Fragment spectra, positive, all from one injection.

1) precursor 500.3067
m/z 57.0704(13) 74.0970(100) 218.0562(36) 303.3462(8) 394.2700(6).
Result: By mass alone: 74.0970 C4H12N+, 57.0704 C4H9+. No confident formula. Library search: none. RT 3.0 min.

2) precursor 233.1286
m/z 93.0698(5) [C7H9+] 105.0705(5) [C8H9+] 107.0857(4) [C8H11+] 109.0650(5) [C7H9O+] 133.1010(6) [C10H13+] 145.1011(12) [C11H13+ (C2H4N2O2 lost)] 159.0803(5) [C11H11O+ (C2H6N2O lost)] 159.1165(7) [C12H15+ (CH2N2O2 lost)] 173.0955(8) [C12H13O+ (CH4N2O lost)] 187.1254(18) 191.1057(4) 215.1183(100) [C13H15N2O+ (H2O lost)] 218.8037(17) 233.1297(78) [precursor].
Result: Likely formula C13H16N2O2 ([M+H]+, ion C13H17N2O2+). A better scan would help confirm this. Confidence 0.71. RT 3.1 min.

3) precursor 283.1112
m/z 86.0970(100) [C5H12N+] 126.0375(6) [C6H8NS+] 140.0531(4) 152.0167(7) [C7H6NOS+] 170.0275(4) 239.1224(3) 265.1415(2) 268.9773(21) 283.1130(9) [precursor].
Result: Likely formula C13H18N2O3S ([M+H]+, ion C13H19N2O3S+). Confidence 0.71. RT 3.1 min.

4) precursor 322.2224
m/z 57.0704(9) [C4H9+] 74.0970(100) [C4H12N+] 77.0056(4) 91.0547(8) [C7H7+] 95.0160(11) 112.1123(12) [C7H14N+] 138.0552(5) [C7H8NO2+] 146.0688(5) 217.0967(38) 240.9145(4) 241.1171(5) 299.0615(7) 303.3365(10) 304.1567(6).
Result: Ion formula C15H32NO6+; adduct and structure open. A better scan would help confirm this. Confidence 0.96. RT 3.2 min.

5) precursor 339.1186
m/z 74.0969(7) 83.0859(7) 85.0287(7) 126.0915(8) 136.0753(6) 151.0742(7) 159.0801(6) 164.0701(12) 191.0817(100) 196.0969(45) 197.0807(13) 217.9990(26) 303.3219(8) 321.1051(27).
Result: Formula candidates: C15H19N2O7+ (score 0.86, explains 52%). If right, neutral C15H18N2O7, [M+H]+. Assuming C15H19N2O7+: fragment formulas: 197.0807 C10H13O4+, 196.0969 C10H14NO3+, 191.0817 C10H11N2O2+, 164.0701 C9H10NO2+, 159.0801 C11H11O+, 136.0753 C8H10NO+, 126.0915 C7H12NO+, 85.0287 C4H5O2+, 83.0859 C6H11+, 74.0969 C4H12N+. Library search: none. RT 3.2 min.

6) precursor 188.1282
m/z 69.0704(6) [C5H9+] 86.0602(7) [C4H8NO+] 96.0812(6) [C6H10N+ (C3H8O3 lost)] 110.0604(8) [C6H8NO+ (C3H10O2 lost)] 110.0967(57) [C7H12N+ (C2H6O3 lost)] 138.0915(96) [C8H12NO+ (CH6O2 lost)] 140.1069(11) [C8H14NO+ (CH4O2 lost)] 146.0607(8) 149.0444(28) 156.1021(35) [C8H14NO2+ (CH4O lost)] 160.0753(8) 167.0555(100) 170.1172(35) [C9H16NO2+ (H2O lost)] 188.1275(23) [precursor].
Result: Ion formula C9H18NO3+; adduct and structure open. Possibly formed in the source. Confidence 0.98. RT 3.3 min.

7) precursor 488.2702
m/z 57.0708(5) [C4H9+] 74.0970(100) 87.0447(9) [C4H7O2+] 89.0603(7) [C4H9O2+] 103.0392(20) [C4H7O3+] 133.0865(5) [C6H13O3+] 217.7987(20) 303.3144(6) 303.3481(4).
Result: Tentative composition C20H42NO12+. This spectrum alone may not be enough to confirm it. Confidence 0.71. RT 3.3 min.

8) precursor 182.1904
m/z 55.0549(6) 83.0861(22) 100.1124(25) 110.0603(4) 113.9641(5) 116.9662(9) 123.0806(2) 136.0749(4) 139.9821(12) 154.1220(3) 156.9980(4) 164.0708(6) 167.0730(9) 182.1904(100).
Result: Ion formula C12H24N+; adduct and structure open. RT 3.3 min.

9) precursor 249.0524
m/z 55.0185(73) [C3H3O+] 102.9944(20) 119.0854(12) [C9H11+] 131.0257(30) 131.0855(17) 145.1010(13) 159.0208(41) [C6H8O3P+ (C3H6O3 lost)] 161.0956(14) 177.0302(24) 191.1066(12) 203.1059(15) 213.0311(51) [C9H10O4P+ (2 H2O lost)] 231.0419(33) [C9H12O5P+ (H2O lost)] 249.0517(100) [precursor].
Result: Tentative composition C9H14O6P+. A better scan would help confirm this. Confidence 0.78. RT 3.4 min.
Ranked candidates for C9H15O7P [M+H-H2O]+: 3-[bis(2-carboxyethyl)phosphoryl]propanoic acid, O=C(O)CCP(=O)(CCC(=O)O)CCC(=O)O 30%; none of these 70%

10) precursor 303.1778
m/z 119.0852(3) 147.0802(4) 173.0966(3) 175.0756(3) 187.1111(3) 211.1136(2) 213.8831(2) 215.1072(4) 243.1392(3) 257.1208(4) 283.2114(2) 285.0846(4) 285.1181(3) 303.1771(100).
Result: Ion formula C13H28NaO6+; adduct and structure open. This ion alone may not settle the call. RT 3.4 min.

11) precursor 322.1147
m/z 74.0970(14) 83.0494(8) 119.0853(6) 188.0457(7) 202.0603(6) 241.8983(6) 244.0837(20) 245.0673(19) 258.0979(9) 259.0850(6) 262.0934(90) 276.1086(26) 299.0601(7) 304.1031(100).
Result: Mass differences fit CH2O2 to 276.1086, C2H4O2 to 262.0934. By mass alone: 119.0853 C9H11+, 83.0494 C5H7O+, 74.0970 C4H12N+. No confident formula. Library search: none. RT 3.4 min.

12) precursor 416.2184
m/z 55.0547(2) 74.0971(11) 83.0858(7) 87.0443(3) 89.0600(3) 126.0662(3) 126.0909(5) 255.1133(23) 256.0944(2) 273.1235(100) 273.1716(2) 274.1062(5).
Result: By mass alone: 83.0858 C6H11+. Formula candidates: C22H30N3O5+ (score 0.46, explains 69%). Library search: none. RT 3.5 min.

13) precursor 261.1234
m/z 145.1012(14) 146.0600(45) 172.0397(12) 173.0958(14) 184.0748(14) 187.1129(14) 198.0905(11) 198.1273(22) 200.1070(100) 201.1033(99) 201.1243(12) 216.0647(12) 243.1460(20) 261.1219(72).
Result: Mass differences fit C2H4O2 to 201.1033. By mass alone: 146.0600 C9H8NO+, 145.1012 C11H13+. No confident formula. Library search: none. RT 3.5 min.

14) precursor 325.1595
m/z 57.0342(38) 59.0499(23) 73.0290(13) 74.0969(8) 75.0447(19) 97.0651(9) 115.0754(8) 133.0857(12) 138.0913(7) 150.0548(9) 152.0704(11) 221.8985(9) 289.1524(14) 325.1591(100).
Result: By mass alone: 152.0704 C8H10NO2+, 150.0548 C8H8NO2+, 138.0913 C8H12NO+, 133.0857 C6H13O3+, 115.0754 C6H11O2+, 97.0651 C6H9O+, 74.0969 C4H12N+, 73.0290 C3H5O2+. Commonly read as 133.0857 (polyethylene glycol unit), though other structures fit. No confident formula. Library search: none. RT 3.5 min.

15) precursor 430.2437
m/z 57.0705(5) [C4H9+] 74.0971(36) [C4H12N+] 81.0705(16) [C6H9+] 84.0813(12) [C5H10N+] 87.0444(5) [C4H7O2+] 99.0444(14) [C5H7O2+] 102.0916(12) [C5H12NO+] 115.0393(16) [C5H7O3+] 123.1169(32) [C9H15+] 133.0857(5) [C6H13O3+] 159.0654(28) [C7H11O4+] 216.1231(100) [C10H18NO4+] 218.8516(5) 218.8780(12).
Result: [M+H]+ of C21H35NO8; a weak lead is COC(=O)CCC(=O)OCCN1C(C)(C)CC(OC(=O)CCC(=O)OC)CC1(C)C or something close to it. Confidence 0.51. RT 3.6 min.
Ranked candidates for C21H35NO8 [M+H]+: COC(=O)CCC(=O)OCCN1C(C)(C)CC(OC(=O)CCC(=O)OC)CC1(C)C 30%; CC1(C)CC(OC(=O)CCCC(=O)O)CC(C)(C)N1CCOC(=O)CCCC(=O)O (in silico) 9%; none of these 61%

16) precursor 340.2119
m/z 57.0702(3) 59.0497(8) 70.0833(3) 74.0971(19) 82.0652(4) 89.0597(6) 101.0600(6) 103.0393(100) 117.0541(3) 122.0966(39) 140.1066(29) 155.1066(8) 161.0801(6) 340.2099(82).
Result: By mass alone: 155.1066 C9H15O2+, 122.0966 C8H12N+, 103.0393 C4H7O3+, 101.0600 C5H9O2+, 89.0597 C4H9O2+. Formula candidates: C18H30NO5+ (score 0.45, explains 60%). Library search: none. RT 3.6 min.

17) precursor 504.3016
m/z 55.0185(7) [C3H3O+] 73.0288(18) [C3H5O2+] 74.0968(18) 89.0601(23) [C4H9O2+] 99.0444(100) [C5H7O2+] 103.0393(10) [C4H7O3+] 117.0546(18) [C5H9O3+] 120.9254(7) 133.0861(12) [C6H13O3+] 205.1073(7) [C9H17O5+] 218.8624(28) 490.7128(7).
Result: Likely formula C21H42O12 ([M+NH4]+, ion C21H46NO12+). Likely class: Carboxylic acids and derivatives. Confidence 0.89. RT 3.7 min.
Ranked candidates for C21H42O12 [M+NH4]+: O=C(O)CCOCCOCCOCCOCCOCCOCCOCCOCCOCCO 26%; O=C(CCOCCOCCOCCOCCOCCOCCOCCOCCO)OCCO (in silico) 7%; none of these 67%

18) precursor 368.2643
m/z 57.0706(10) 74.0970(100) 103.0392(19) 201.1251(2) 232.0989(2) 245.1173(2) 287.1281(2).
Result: Formula candidates: C17H38NO7+ (score 0.64, explains 58%). Assuming C17H38NO7+: peaks explained: 103.0392 C4H7O3+, 57.0706 C4H9+. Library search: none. RT 3.7 min.

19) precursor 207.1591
m/z 59.0498(12) [C3H7O+] 73.0654(100) [C4H9O+] 91.0545(6) [C7H7+] 92.0499(8) 105.0700(11) [C8H9+] 107.0856(7) [C8H11+] 109.0650(6) [C7H9O+ (C3H14O3 lost)] 119.0856(13) [C9H11+ (CH12O4 lost)] 133.1014(6) 147.0803(9) 147.1165(7) 149.0964(15) 161.0956(14) 161.1315(6).
Result: Likely formula C10H22O4 ([M+H]+, ion C10H23O4+). Confidence 0.80. RT 3.7 min.

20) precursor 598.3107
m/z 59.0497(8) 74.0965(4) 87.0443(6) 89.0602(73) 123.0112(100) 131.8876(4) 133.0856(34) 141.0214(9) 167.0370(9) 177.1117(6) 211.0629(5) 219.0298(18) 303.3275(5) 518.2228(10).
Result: By mass alone: 89.0602 C4H9O2+, 87.0443 C4H7O2+, 59.0497 C3H7O+. Commonly read as 89.0602 (polyethylene glycol unit), though other structures fit. No confident formula. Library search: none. RT 3.7 min.

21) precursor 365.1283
m/z 119.0856(4) [C9H11+] 125.0166(4) [C5H5N2S+] 173.0958(4) [C12H13O+] 184.0640(4) [C5H14NO4S+] 199.0865(17) 199.1088(4) 214.0723(4) 217.2665(10) 241.1228(4) 255.1385(4) 280.0750(100) [C12H14N3O3S+ (C4H7NO lost)] 306.0544(16) [C13H12N3O4S+ (C3H9N lost)] 319.1542(4) 347.1480(4).
Result: [M+H]+ of C16H20N4O4S; a weak lead is 4'-hydroxy torasemide, Cc1cc(Nc2ccncc2S(=O)(=O)NC(=O)NC(C)C)ccc1O or something close to it. Confidence 0.51. RT 3.7 min.
Ranked candidates for C16H20N4O4S [M+H]+: COc1cccc(Nc2ccncc2S(=O)(=O)NC(=O)NC(C)C)c1 13%; 4'-hydroxy torasemide, Cc1cc(Nc2ccncc2S(=O)(=O)NC(=O)NC(C)C)ccc1O 6%; none of these 81%

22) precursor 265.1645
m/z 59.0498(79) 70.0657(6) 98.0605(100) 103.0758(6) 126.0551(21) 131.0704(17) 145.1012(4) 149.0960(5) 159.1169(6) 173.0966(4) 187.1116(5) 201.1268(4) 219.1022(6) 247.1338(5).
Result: Likely formula C12H24O6 ([M+H]+, ion C12H25O6+). Some main peaks are unassigned, so the spectrum may be mixed. RT 3.7 min.

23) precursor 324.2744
m/z 57.0705(7) [C4H9+] 59.0498(28) [C3H7O+] 74.0970(100) 87.0443(6) [C4H7O2+] 89.0601(14) [C4H9O2+] 113.0599(12) [C6H9O2+] 117.0911(7) [C6H13O2+] 133.0858(5) [C6H13O3+] 251.1837(3) 260.1338(2) 288.1222(2) 307.1757(2).
Result: Tentative composition C16H38NO5+. Confidence 0.66. RT 3.8 min.

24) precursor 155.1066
m/z 57.0706(57) [C4H9+ (C5H6O2 lost)] 67.0549(18) [C5H7+ (C4H8O2 lost)] 72.9378(17) 81.0706(8) [C6H9+ (C3H6O2 lost)] 83.0497(100) [C5H7O+ (C4H8O lost)] 90.9482(9) 95.0495(25) [C6H7O+ (C3H8O lost)] 99.0444(11) [C5H7O2+ (C4H8 lost)] 109.1015(89) [C8H13+ (CH2O2 lost)] 111.0806(9) [C7H11O+ (C2H4O lost)] 113.9640(22) 131.9743(17) 137.0962(22) [C9H13O+ (H2O lost)] 155.1064(23) [precursor].
Result: Likely formula C9H14O2 ([M+H]+, ion C9H15O2+). Confidence 0.83. RT 3.8 min.

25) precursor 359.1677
m/z 74.0971(4) 93.0702(3) [C7H9+] 99.0443(4) [C5H7O2+] 107.0857(4) [C8H11+] 121.0647(3) [C8H9O+] 145.1017(4) [C11H13+] 173.0957(5) [C12H13O+] 198.1845(3) 211.1121(4) 225.0894(4) 253.1239(4) 257.1158(3) 301.1624(28) [C13H26NaO6+ (C2H2O2 lost)] 359.1666(100) [precursor].
Result: Likely formula C15H28O8 ([M+Na]+, ion C15H28NaO8+). This ion alone may not settle the call. Confidence 0.72. RT 3.9 min.

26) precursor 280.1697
m/z 58.0659(14) [C3H8N+] 70.0658(29) [C4H8N+] 115.0550(9) [C9H7+] 141.0662(11) 153.0702(12) [C12H9+] 191.0856(30) [C15H11+ (C4H11NO lost)] 205.1012(12) [C16H13+ (C3H9NO lost)] 215.0863(21) 216.0929(67) [C17H12+•] 216.1123(11) 229.1008(11) 231.1168(100) [C18H15+ (CH7NO lost)] 234.1150(8) 262.1602(74) [C19H20N+ (H2O lost)].
Result: Likely E-10-Hydroxynortriptyline, CNCCC=C1c2ccccc2CC(O)c2ccccc21 (C19H21NO, [M+H]+). Likely class: Dibenzocycloheptenes. Confidence 0.74. RT 3.9 min.
Ranked candidates for C19H21NO [M+H]+: E-10-Hydroxynortriptyline, CNCCC=C1c2ccccc2CC(O)c2ccccc21 74%; none of these 26%

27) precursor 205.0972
m/z 56.0502(100) [C3H6N+] 105.0701(11) [C8H9+] 121.0654(8) [C8H9O+ (C3H4N2O lost)] 121.0761(58) [C7H9N2+ (C4H4O2 lost)] 131.0856(13) [C10H11+ (CH2N2O2 lost)] 135.0809(7) [C9H11O+ (C2H2N2O lost)] 145.1016(12) 159.0803(10) 159.1160(13) 163.0752(8) [C10H11O2+ (CH2N2 lost)] 163.1119(7) 177.0911(9) 187.1113(8) 205.0972(37) [precursor].
Result: [M+H]+ of C11H12N2O2; a weak lead is 4-hydroxyantipyrine, Cc1c(O)c(=O)n(-c2ccccc2)n1C or something close to it. Confidence 0.68. RT 4.0 min.
Ranked candidates for C11H12N2O2 [M+H]+: 4-hydroxyantipyrine, Cc1c(O)c(=O)n(-c2ccccc2)n1C 33%; none of these 67%

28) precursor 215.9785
m/z 92.0500(6) [C6H6N+] 106.0291(11) [C6H4NO+] 117.0701(67) 124.0217(5) [C6H6NS+ (CO3S lost)] 129.0699(6) 132.0806(4) 134.0060(28) [C7H4NS+ (H2O3S lost)] 143.0854(7) 152.0165(28) [C7H6NOS+ (O2S lost)] 153.9776(10) [C6H4NS2+ (CH2O3 lost)] 162.0121(8) 169.9729(28) [C6H4NOS2+ (CH2O2 lost)] 171.1168(12) 215.9784(100) [precursor].
Result: Tentatively 2-Benzothiazolesulfonic acid, O=S(=O)(O)c1nc2ccccc2s1 (C7H5NO3S2, [M+H]+). Likely class: Benzothiazoles. Confidence 0.56. RT 4.1 min.
Ranked candidates for C7H5NO3S2 [M+H]+: 2-Benzothiazolesulfonic acid, O=S(=O)(O)c1nc2ccccc2s1 56%; none of these 44%

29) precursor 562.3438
m/z 73.0291(6) [C3H5O2+] 74.0969(8) 87.0445(45) [C4H7O2+] 89.0602(100) [C4H9O2+] 113.0600(24) [C6H9O2+] 133.0861(40) [C6H13O3+] 157.9577(5) 275.8612(4) 297.9519(5) 461.3089(5) 469.7863(5).
Result: Likely formula C24H48O13 ([M+NH4]+, ion C24H52NO13+). A better scan would help confirm this. Confidence 0.87. RT 4.2 min.
Ranked candidates for C24H48O13 [M+NH4]+: COC(=O)CCOCCOCCOCCOCCOCCOCCOCCOCCOCCOCCO 33%; O=C(O)CCCOCCOCCOCCOCCOCCOCCOCCOCCOCCOCCO (in silico) 3%; none of these 64%

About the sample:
Source given for the study: environmental samples
MS platform: Q Exactive HF
Preparation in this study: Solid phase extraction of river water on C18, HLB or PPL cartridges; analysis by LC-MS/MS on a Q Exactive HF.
Material: river water dissolved organic matter
Extract: HLB solid phase extraction
Data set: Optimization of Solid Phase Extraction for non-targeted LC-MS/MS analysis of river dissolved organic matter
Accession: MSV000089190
